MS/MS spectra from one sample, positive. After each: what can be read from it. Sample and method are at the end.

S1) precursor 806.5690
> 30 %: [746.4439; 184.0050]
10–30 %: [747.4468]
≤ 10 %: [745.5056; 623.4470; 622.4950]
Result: Ion formula probably C46H81NO8P+. Some main peaks are unassigned, so the spectrum may be mixed. tR 17.9 min.

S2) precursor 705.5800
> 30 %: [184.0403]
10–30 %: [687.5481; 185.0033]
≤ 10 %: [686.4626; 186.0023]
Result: Ion formula probably C40H82O7P+. A better scan would help confirm this. Some main peaks are unassigned, so the spectrum may be mixed. tR 18.1 min.

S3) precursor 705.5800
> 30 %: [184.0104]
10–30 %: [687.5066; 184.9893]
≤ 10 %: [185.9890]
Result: Ion formula probably C40H82O7P+. A better scan would help confirm this. Some main peaks are unassigned, so the spectrum may be mixed. tR 18.5 min.

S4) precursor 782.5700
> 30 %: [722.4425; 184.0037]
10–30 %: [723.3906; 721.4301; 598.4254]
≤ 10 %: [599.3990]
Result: Ion formula probably C44H81NO8P+. A better scan would help confirm this. Some main peaks are unassigned, so the spectrum may be mixed. tR 19.1 min.

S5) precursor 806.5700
> 30 %: [747.4951 [C41H73NaO8P+ (C3H9N lost)]; 623.5027; 146.9822 [C2H5NaO4P+]]
10–30 %: [806.5695 [C44H82NNaO8P+ (precursor)]; 601.5204 [C39H69O4+]; 184.0738]
≤ 10 %: [624.5059]
Result: Likely the lipid PC 36:3 (C44H82NO8P, [M+Na]+). Confidence 0.84. tR 19.5 min.

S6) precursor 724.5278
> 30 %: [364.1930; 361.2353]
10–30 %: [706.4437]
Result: Composition C41H75NO7P+; not identified further. A better scan would help confirm this. tR 20.0 min.

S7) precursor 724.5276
> 30 %: [364.2501 [C21H34NO4+]; 361.2690]
10–30 %: [706.4808]
Result: Composition C41H75NO7P+; not identified further. Likely class: Glycerophospholipids. A better scan would help confirm this. Confidence 0.98. tR 20.2 min.

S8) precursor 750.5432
> 30 %: [390.1976; 364.1803 [C20H29O4P+•]]
10–30 %: [732.4402; 387.2181; 361.2108]
≤ 10 %: [609.4321]
Result: Composition C43H77NO7P+; not identified further. Likely class: Glycerophospholipids. A better scan would help confirm this. Confidence 0.97. tR 20.2 min.

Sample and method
Acquired on: LTQ Velos ETD
Run type: pooled QC
Method: LC-MS/MS lipidomics, positive mode
Project: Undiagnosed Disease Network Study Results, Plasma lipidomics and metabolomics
